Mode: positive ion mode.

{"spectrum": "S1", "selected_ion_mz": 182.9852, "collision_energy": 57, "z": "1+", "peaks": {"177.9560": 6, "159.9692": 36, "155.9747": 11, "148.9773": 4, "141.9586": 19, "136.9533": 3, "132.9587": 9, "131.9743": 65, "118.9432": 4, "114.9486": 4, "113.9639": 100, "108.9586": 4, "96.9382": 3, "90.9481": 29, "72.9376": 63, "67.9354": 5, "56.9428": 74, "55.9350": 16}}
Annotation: Reads as inorganic or metal-containing ion. Observed at 0.3 min.

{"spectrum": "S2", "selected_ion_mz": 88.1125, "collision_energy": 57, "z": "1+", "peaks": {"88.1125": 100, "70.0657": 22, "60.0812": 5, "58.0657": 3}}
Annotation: Composition C5H14N+; not identified further. Possibly formed in the source. Observed at 0.4 min.

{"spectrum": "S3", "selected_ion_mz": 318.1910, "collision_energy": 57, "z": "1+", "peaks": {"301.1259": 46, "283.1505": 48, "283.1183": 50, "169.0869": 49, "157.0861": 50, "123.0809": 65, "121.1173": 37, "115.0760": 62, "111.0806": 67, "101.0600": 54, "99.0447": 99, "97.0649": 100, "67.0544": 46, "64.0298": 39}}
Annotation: Likely formula C15H24O6 ([M+NH4]+, ion C15H28NO6+). A better scan would help confirm this. Observed at 0.5 min.
Fragment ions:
  67.0544 = C5H7+
  97.0649 = C6H9O+
  99.0447 = C5H7O2+
  101.0600 = C5H9O2+
  111.0806 = C7H11O+
  115.0760 = C6H11O2+
  123.0809 = C8H11O+
  157.0861 = C8H13O3+
  169.0869 = C9H13O3+

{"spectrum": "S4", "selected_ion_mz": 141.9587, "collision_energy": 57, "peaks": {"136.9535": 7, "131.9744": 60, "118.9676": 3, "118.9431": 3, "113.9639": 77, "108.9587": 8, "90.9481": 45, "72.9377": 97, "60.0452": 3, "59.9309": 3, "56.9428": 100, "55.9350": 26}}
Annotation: Reads as inorganic or metal-containing ion. Observed at 0.5 min.

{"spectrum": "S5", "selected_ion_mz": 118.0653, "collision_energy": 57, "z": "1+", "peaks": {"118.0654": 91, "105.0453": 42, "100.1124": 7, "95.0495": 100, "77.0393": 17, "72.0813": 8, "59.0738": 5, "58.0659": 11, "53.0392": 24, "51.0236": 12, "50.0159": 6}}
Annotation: Best ion formula, uncertain: C8H8N+. Observed at 0.5 min.

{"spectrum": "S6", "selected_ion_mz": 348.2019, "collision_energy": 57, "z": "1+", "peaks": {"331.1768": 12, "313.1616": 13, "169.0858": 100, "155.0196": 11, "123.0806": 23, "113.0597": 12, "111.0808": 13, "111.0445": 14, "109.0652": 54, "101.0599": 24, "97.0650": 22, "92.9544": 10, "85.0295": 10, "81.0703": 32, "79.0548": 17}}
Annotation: Likely formula C16H26O7 ([M+NH4]+, ion C16H30NO7+). Observed at 0.5 min.
Fragment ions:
  79.0548 = C6H7+
  81.0703 = C6H9+
  85.0295 = C4H5O2+
  97.0650 = C6H9O+
  101.0599 = C5H9O2+
  109.0652 = C7H9O+
  111.0445 = C6H7O2+
  111.0808 = C7H11O+
  113.0597 = C6H9O2+
  123.0806 = C8H11O+
  155.0196 = C3H7O7+
  169.0858 = C9H13O3+
  331.1768 = C16H27O7+ (loss of NH3)

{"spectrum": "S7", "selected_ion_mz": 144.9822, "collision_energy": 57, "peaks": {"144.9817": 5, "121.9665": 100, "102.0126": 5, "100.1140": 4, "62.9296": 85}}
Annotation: Reads as inorganic or metal-containing ion. Observed at 0.5 min.

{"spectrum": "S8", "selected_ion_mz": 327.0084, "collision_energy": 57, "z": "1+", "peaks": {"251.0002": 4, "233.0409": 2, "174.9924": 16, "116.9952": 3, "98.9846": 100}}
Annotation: Best ion formula, uncertain: C9H19Cl3O4P+. Class: Organic phosphoric acids and derivatives. Observed at 0.5 min.
Structure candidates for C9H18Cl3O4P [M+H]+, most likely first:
  Tris(1-chloro-2-propyl)phosphate, CC(CCl)OP(=O)(OC(C)CCl)OC(C)CCl 30%
  Tris(2-chloropropyl) phosphate, CC(Cl)COP(=O)(OCC(C)Cl)OCC(C)Cl 4%
  other 66%

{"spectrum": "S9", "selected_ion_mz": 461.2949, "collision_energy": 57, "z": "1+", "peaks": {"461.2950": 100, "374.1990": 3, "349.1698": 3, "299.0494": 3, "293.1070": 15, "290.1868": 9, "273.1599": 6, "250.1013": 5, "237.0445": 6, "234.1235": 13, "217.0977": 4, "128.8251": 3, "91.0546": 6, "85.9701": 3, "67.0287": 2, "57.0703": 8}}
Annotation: Likely formula C25H40N4O2S ([M+H]+, ion C25H41N4O2S+). Observed at 0.5 min.
Fragment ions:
  57.0703 = C4H9+
  67.0287 = C3H3N2+
  85.9701 = C2NOS+
  91.0546 = C7H7+
  217.0977 = C12H13N2O2+
  234.1235 = C12H16N3O2+
  250.1013 = C12H16N3OS+
  273.1599 = C16H21N2O2+
  290.1868 = C16H24N3O2+
  293.1070 = C13H17N4O2S+
  349.1698 = C17H25N4O2S+
  461.2950 = precursor

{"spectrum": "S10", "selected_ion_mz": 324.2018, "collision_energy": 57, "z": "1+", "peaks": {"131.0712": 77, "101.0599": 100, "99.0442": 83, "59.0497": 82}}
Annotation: [M+NH4]+ of C14H26O7, probably C(COCCOCC1CO1)OCCOCCOCC1CO1. Observed at 0.5 min.
Structure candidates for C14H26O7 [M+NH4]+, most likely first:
  C(COCCOCC1CO1)OCCOCCOCC1CO1 70%
  other 30%
Fragment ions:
  59.0497 = C3H7O+
  99.0442 = C5H7O2+
  101.0599 = C5H9O2+
  131.0712 = C6H11O3+

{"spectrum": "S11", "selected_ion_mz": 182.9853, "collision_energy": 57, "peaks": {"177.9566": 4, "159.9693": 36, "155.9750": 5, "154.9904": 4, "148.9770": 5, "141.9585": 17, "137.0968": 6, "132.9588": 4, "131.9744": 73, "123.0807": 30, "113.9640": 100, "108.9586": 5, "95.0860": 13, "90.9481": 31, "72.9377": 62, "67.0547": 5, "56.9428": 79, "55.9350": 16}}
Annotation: Reads as inorganic or metal-containing ion. A better scan would help confirm this. Observed at 0.5 min.

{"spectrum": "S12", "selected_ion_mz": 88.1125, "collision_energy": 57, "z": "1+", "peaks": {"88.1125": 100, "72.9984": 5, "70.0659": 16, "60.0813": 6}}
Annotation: Likely formula C5H13N ([M+H]+, ion C5H14N+). Observed at 0.5 min.

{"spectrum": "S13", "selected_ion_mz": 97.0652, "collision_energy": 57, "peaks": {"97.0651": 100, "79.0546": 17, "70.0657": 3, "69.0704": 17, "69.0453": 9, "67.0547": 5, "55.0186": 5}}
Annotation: Mass differences fit H2O to 79.0546, CO to 69.0704, CH2O to 67.0547, C3H6 to 55.0186. Low-mass fragments fit 79.0546 C6H7+, 69.0704 C5H9+, 69.0453 C3H5N2+, 67.0547 C5H7+. Observed at 0.5 min.

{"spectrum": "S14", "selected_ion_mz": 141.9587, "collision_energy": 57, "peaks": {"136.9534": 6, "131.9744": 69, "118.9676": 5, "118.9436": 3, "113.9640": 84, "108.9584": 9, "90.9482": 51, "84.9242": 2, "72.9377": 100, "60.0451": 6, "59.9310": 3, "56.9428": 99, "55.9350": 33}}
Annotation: Reads as inorganic or metal-containing ion. Observed at 0.5 min.

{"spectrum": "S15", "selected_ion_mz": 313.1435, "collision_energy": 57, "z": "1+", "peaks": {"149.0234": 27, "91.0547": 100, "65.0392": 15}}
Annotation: Likely Benzyl butyl phthalate, CCCCOC(=O)c1ccccc1C(=O)OCc1ccccc1 or a close isomer (C19H20O4, [M+H]+). Class: Benzene and substituted derivatives. Observed at 0.6 min.
Structure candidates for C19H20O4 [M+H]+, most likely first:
  Benzyl butyl phthalate, CCCCOC(=O)c1ccccc1C(=O)OCc1ccccc1 85%
  other 15%
Fragment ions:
  65.0392 = C5H5+
  91.0547 = C7H7+
  149.0234 = C8H5O3+

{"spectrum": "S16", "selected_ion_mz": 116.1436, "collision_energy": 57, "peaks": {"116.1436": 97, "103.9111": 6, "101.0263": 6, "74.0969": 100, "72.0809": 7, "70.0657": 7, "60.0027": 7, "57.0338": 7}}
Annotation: Likely formula C7H17N ([M+H]+, ion C7H18N+). Class: Organonitrogen compounds. Observed at 0.6 min.
Structure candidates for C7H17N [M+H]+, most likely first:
  Butylisopropylamine, CCCCNC(C)C 17%
  methanidyl(dipropyl)azanium, [CH2-][NH+](CCC)CCC 3%
  other 80%
Fragment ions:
  72.0809 = C4H10N+ (loss of C3H8)
  74.0969 = C4H12N+ (loss of C3H6)
  116.1436 = precursor

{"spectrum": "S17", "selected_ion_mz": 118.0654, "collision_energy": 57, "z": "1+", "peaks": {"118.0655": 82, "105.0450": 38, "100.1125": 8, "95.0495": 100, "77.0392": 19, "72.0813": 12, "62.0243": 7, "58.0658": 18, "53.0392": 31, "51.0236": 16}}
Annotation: Composition C8H8N+; not identified further. Observed at 0.6 min.

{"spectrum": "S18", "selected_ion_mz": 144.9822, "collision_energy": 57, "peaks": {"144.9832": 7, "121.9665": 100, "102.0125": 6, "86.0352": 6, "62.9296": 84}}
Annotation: Reads as inorganic or metal-containing ion. Observed at 0.6 min.

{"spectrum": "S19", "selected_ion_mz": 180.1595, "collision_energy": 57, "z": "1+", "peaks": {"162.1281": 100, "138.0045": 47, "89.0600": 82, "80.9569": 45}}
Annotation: Best ion formula, uncertain: C8H22NO3+. Observed at 0.6 min.

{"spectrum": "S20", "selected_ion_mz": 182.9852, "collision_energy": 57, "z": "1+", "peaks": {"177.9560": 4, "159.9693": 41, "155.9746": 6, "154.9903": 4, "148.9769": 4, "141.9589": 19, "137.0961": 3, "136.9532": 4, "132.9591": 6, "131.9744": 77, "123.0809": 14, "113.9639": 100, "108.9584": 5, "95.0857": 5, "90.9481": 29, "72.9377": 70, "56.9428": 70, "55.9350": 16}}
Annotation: Reads as inorganic or metal-containing ion. A better scan would help confirm this. Observed at 0.6 min.

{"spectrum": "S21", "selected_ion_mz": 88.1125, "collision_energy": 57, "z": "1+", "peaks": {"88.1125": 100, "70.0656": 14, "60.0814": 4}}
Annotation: Likely formula C5H13N ([M+H]+, ion C5H14N+). Observed at 0.6 min.

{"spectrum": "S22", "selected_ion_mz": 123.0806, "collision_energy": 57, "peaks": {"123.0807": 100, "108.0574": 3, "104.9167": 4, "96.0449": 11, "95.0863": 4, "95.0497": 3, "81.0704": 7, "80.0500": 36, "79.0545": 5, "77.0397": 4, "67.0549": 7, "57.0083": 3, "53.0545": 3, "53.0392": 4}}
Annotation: Composition C8H11O+; not identified further. A better scan would help confirm this. The spectrum may be mixed. Observed at 0.6 min.

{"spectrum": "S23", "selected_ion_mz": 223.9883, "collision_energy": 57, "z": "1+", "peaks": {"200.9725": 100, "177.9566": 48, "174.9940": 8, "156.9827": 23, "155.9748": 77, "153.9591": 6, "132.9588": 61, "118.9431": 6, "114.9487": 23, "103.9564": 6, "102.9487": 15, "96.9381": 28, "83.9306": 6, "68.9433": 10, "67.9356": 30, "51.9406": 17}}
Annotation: Reads as inorganic or metal-containing ion. Observed at 0.6 min.

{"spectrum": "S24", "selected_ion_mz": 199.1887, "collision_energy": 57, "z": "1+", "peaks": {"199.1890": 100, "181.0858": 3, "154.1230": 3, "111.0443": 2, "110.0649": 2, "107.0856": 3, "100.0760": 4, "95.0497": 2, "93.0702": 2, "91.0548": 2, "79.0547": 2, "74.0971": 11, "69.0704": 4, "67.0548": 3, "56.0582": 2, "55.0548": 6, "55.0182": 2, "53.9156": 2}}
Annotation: [M+H]+ of C12H23NO, probably Azacyclotridecan-2-one, O=C1CCCCCCCCCCCN1. The selected precursor is its M+1 isotope peak. Observed at 0.6 min.

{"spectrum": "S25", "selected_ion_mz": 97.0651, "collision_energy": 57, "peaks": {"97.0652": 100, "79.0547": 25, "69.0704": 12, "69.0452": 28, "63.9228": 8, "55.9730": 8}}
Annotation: Composition C6H9O+; not identified further. Observed at 0.6 min.

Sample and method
Mass spectrometer: Thermo Q Exactive HF hybrid Orbitrap
Sample: run type: blank
Study: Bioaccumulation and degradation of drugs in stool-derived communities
